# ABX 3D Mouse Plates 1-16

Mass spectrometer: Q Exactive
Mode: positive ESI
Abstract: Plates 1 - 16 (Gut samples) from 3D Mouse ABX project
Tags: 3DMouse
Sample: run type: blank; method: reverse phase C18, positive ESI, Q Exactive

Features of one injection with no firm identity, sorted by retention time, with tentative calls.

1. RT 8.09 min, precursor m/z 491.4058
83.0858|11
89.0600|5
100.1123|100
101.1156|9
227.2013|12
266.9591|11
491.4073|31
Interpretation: Candidate ion formulas, none certain: C26H55N2O6+ 0.33. Fragments with one fitting formula: 100.1123 C6H14N+, 89.0600 C4H9O2+, 83.0858 C6H11+.

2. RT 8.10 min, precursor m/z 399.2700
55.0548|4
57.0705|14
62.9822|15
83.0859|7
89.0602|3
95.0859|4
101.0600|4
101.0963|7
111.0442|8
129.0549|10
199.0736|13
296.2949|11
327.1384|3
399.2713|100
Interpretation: Fragments with one fitting formula: 95.0859 C7H11+, 89.0602 C4H9O2+, 83.0859 C6H11+, 57.0705 C4H9+, 55.0548 C4H7+.

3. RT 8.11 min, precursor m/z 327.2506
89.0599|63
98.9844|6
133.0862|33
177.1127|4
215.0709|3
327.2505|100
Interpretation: Tentative composition C17H36NaO4+.

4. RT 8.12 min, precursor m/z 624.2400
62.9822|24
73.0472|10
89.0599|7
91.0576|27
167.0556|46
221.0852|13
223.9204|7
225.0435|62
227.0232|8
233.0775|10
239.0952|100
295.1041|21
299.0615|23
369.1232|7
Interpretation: Likely siloxane background ion.

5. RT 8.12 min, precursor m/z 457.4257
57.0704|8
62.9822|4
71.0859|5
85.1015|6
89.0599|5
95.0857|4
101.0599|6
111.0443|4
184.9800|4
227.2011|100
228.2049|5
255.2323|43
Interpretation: [M+H]+ of C28H56O4; a weak lead is 2-(2-dodecoxyethoxy)ethyl dodecanoate, CCCCCCCCCCCCOCCOCCOC(=O)CCCCCCCCCCC or something close to it.
Peak assignments: 57.0704 C4H9+ | 71.0859 C5H11+ | 85.1015 C6H13+ | 95.0857 C7H11+ | 101.0599 C5H9O2+ | 111.0443 C6H7O2+ | 227.2011 C14H27O2+ | 255.2323 C16H31O2+
Structure candidates for C28H56O4 [M+H]+, most likely first: 2-(2-dodecoxyethoxy)ethyl dodecanoate, CCCCCCCCCCCCOCCOCCOC(=O)CCCCCCCCCCC: 63% | not listed: 37%

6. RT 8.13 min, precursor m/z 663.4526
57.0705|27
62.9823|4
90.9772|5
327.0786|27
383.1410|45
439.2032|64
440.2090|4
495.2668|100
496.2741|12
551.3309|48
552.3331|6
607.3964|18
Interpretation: Likely Tris(2,4-di-tert-butylphenyl)phosphate, CC(C)(C)c1ccc(OP(=O)(Oc2ccc(C(C)(C)C)cc2C(C)(C)C)Oc2ccc(C(C)(C)C)cc2C(C)(C)C)c(C(C)(C)C)c1 or a close isomer (C42H63O4P, [M+H]+).
Peak assignments: 57.0705 C4H9+ | 327.0786 C18H16O4P+ | 383.1410 C22H24O4P+ | 439.2032 C26H32O4P+ | 495.2668 C30H40O4P+ | 496.2741 C30H41O4P+• | 551.3309 C34H48O4P+
Structure candidates for C42H63O4P [M+H]+, most likely first: Tris(2,4-di-tert-butylphenyl)phosphate, CC(C)(C)c1ccc(OP(=O)(Oc2ccc(C(C)(C)C)cc2C(C)(C)C)Oc2ccc(C(C)(C)C)cc2C(C)(C)C)c(C(C)(C)C)c1: 40% | not listed: 60%

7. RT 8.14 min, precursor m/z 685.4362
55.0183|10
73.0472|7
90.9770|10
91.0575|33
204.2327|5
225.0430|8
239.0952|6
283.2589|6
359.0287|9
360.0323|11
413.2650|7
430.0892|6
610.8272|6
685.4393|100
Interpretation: Ion formula C42H63NaO4P+; adduct and structure open. Another ion of the same compound would help confirm this.

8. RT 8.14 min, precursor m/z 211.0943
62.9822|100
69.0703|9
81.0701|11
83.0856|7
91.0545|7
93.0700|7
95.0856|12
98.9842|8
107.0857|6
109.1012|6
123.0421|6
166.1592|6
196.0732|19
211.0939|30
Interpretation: Tentative composition C9H16NaO4+. This spectrum alone may not be enough to confirm it.

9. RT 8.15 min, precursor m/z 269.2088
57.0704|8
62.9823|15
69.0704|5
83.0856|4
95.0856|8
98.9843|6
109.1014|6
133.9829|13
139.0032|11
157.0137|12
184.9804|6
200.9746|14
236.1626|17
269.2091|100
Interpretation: Fragments with one fitting formula: 69.0704 C5H9+, 57.0704 C4H9+.

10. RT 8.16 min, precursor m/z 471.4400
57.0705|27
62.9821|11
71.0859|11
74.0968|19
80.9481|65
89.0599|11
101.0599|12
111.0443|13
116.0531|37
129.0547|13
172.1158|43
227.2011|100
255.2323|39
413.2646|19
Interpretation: Tentative composition C29H59O4+.
Peak assignments: 57.0705 C4H9+ | 71.0859 C5H11+ | 101.0599 C5H9O2+ | 111.0443 C6H7O2+ | 129.0547 C6H9O3+ | 227.2011 C14H27O2+ | 255.2323 C16H31O2+
Structure candidates for C29H58O4 [M+H]+, most likely first: 2-(2-tridecoxyethoxy)ethyl dodecanoate, CCCCCCCCCCCCCOCCOCCOC(=O)CCCCCCCCCCC: 29% | not listed: 71%

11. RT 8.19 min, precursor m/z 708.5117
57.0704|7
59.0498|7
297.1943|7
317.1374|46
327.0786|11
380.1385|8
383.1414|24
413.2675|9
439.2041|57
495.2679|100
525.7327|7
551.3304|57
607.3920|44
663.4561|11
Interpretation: Mass differences fit C2H7N to 663.4561. Fragments with one fitting formula: 59.0498 C3H7O+, 57.0704 C4H9+.

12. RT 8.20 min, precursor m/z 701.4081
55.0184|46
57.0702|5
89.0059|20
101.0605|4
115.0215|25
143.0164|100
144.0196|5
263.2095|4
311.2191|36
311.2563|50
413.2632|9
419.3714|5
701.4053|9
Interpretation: Tentative composition C42H63KO4P+. Another ion of the same compound would help confirm this. Much of the strong signal is not assigned to this ion.

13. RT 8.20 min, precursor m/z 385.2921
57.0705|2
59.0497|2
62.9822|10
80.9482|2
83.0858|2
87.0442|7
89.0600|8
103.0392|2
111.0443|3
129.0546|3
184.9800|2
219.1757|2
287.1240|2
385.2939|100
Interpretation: Fragments with one fitting formula: 103.0392 C4H7O3+, 89.0600 C4H9O2+, 87.0442 C4H7O2+, 83.0858 C6H11+, 59.0497 C3H7O+, 57.0705 C4H9+.

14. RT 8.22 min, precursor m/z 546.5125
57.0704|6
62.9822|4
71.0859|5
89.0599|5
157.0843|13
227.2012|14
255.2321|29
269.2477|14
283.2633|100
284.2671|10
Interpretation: Candidate ion formulas, none certain: C32H68NO5+ 0.08. Fragments with one fitting formula: 71.0859 C5H11+, 57.0704 C4H9+.

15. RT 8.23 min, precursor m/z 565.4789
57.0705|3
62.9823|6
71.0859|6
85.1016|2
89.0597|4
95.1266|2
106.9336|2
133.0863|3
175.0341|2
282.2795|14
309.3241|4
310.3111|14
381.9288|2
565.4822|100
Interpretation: Fragments with one fitting formula: 89.0597 C4H9O2+, 85.1016 C6H13+, 71.0859 C5H11+, 57.0705 C4H9+.

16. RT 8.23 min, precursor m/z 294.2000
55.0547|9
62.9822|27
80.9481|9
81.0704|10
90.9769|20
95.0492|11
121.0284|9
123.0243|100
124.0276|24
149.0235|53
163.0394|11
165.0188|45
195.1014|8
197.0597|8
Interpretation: Fragments with one fitting formula: 81.0704 C6H9+, 55.0547 C4H7+.

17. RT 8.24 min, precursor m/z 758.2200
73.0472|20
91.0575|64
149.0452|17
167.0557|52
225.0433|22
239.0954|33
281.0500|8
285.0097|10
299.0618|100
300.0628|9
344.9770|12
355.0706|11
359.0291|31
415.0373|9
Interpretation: Likely siloxane background ion.

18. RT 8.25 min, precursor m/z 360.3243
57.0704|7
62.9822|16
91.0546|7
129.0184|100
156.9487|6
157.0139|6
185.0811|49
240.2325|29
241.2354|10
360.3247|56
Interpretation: Fragments with one fitting formula: 91.0546 C7H7+, 57.0704 C4H9+.

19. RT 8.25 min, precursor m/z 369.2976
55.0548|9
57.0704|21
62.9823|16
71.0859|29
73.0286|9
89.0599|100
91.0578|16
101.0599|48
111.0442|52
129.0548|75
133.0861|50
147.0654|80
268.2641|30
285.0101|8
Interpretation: Fragments with one fitting formula: 89.0599 C4H9O2+, 73.0286 C3H5O2+, 71.0859 C5H11+, 57.0704 C4H9+, 55.0548 C4H7+.

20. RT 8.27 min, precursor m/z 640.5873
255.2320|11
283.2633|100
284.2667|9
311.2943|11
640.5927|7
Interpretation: Tentative composition C39H78NO5+.
Peak assignments: 255.2320 C16H31O2+ | 283.2633 C18H35O2+ | 311.2943 C20H39O2+ | 640.5927 C39H78NO5+ precursor

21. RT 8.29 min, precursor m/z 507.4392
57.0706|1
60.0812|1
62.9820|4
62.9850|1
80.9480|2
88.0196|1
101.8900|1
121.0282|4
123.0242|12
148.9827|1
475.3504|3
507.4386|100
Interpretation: Fragments with one fitting formula: 60.0812 C3H10N+, 57.0706 C4H9+.

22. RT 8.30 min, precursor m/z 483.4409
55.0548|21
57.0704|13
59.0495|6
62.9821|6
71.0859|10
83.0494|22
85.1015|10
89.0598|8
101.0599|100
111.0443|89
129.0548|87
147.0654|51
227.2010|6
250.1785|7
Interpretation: Ion C30H59O4+, likely [M+H]+ of C30H58O4; structure open.
Peak assignments: 55.0548 C4H7+ | 57.0704 C4H9+ | 59.0495 C3H7O+ | 71.0859 C5H11+ | 83.0494 C5H7O+ | 85.1015 C6H13+ | 101.0599 C5H9O2+ | 111.0443 C6H7O2+ | 129.0548 C6H9O3+ | 147.0654 C6H11O4+ | 227.2010 C14H27O2+
Structure candidates for C30H58O4 [M+H]+, most likely first: 6-oxo-6-tetracosoxyhexanoic acid, CCCCCCCCCCCCCCCCCCCCCCCCOC(=O)CCCCC(=O)O: 8% | didodecyl hexanedioate, CCCCCCCCCCCCOC(=O)CCCCC(=O)OCCCCCCCCCCCC: 6% | 6-O-tridecyl 1-O-undecyl hexanedioate, CCCCCCCCCCCCCOC(=O)CCCCC(=O)OCCCCCCCCCCC: 4% | not listed: 82%

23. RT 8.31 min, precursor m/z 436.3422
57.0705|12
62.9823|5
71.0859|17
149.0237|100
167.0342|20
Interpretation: Ion C26H46NO4+, likely [M+NH4]+ of C26H42O4; structure open.
Peak assignments: 57.0705 C4H9+ | 71.0859 C5H11+ | 149.0237 C8H5O3+ | 167.0342 C8H7O4+
Structure candidates for C26H42O4 [M+NH4]+, most likely first: Dinonyl phthalate, CCCCCCCCCOC(=O)c1ccccc1C(=O)OCCCCCCCCC: 11% | Octyl decyl phthalate, CCCCCCCCCCOC(=O)c1ccccc1C(=O)OCCCCCCCC: 5% | 1-O-heptyl 2-O-undecyl benzene-1,2-dicarboxylate, CCCCCCCCCCCOC(=O)c1ccccc1C(=O)OCCCCCCC: 4% | bis(2-ethylheptyl) benzene-1,2-dicarboxylate, CCCCCC(CC)COC(=O)c1ccccc1C(=O)OCC(CC)CCCCC: 3% | not listed: 77%

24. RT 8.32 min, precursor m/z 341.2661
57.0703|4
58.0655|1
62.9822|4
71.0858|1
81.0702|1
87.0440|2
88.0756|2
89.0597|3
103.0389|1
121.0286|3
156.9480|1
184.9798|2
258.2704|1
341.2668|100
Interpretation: Fragments with one fitting formula: 103.0389 C4H7O3+, 89.0597 C4H9O2+, 88.0756 C4H10NO+, 87.0440 C4H7O2+, 81.0702 C6H9+, 71.0858 C5H11+, 58.0655 C3H8N+, 57.0703 C4H9+.

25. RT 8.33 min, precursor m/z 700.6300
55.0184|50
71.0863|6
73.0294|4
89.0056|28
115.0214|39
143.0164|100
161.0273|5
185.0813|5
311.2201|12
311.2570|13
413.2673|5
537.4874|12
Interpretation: Fragments with one fitting formula: 71.0863 C5H11+, 55.0184 C3H3O+.

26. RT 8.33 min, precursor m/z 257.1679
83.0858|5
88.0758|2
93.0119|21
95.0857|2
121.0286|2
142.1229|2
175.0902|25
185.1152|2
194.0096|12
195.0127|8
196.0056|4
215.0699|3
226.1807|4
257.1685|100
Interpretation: Tentative composition C13H25N2OS+.
Peak assignments: 83.0858 C6H11+ | 88.0758 C4H10NO+ | 95.0857 C7H11+ | 142.1229 C8H16NO+ | 175.0902 C7H15N2OS+ | 257.1685 C13H25N2OS+ precursor
Structure candidates for C13H24N2OS [M+H]+, most likely first: cyclohexyl-(cyclohexylamino)carbamothioic S-acid, O=C(S)N(NC1CCCCC1)C1CCCCC1: 7% | ON(C(=S)NC1CCCCC1)C1CCCCC1: 5% | not listed: 88%

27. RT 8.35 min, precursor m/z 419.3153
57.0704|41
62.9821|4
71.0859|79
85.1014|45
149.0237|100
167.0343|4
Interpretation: Ion C26H43O4+, likely [M+H]+ of C26H42O4; structure open.
Peak assignments: 57.0704 C4H9+ | 71.0859 C5H11+ | 85.1014 C6H13+ | 149.0237 C8H5O3+ | 167.0343 C8H7O4+
Structure candidates for C26H42O4 [M+H]+, most likely first: Diisononyl phthalate, CC(C)CCCCCCOC(=O)c1ccccc1C(=O)OCCCCCCC(C)C: 30% | Bis(3,5,5-trimethylhexyl) phthalate, CC(CCOC(=O)c1ccccc1C(=O)OCCC(C)CC(C)(C)C)CC(C)(C)C: 5% | bis(2,4-dimethylheptyl) benzene-1,2-dicarboxylate, CCCC(C)CC(C)COC(=O)c1ccccc1C(=O)OCC(C)CC(C)CCC: 3% | not listed: 62%

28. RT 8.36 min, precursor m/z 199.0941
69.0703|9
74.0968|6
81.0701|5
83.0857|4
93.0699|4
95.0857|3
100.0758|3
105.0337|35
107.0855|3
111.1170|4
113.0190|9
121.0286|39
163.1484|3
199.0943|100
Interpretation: Fragments with one fitting formula: 83.0857 C6H11+, 69.0703 C5H9+.

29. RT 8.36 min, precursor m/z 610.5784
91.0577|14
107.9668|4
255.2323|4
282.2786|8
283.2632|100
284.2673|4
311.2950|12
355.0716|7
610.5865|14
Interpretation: Tentative composition C38H76NO4+.
Peak assignments: 255.2323 C16H31O2+ | 282.2786 C18H36NO+ | 283.2632 C18H35O2+ | 311.2950 C20H39O2+
Structure candidates for C38H76NO4 [M]+, most likely first: bis(2-hexadecanoyloxyethyl)-dimethylazanium, CCCCCCCCCCCCCCCC(=O)OCC[N+](C)(C)CCOC(=O)CCCCCCCCCCCCCCC: 36% | not listed: 64%
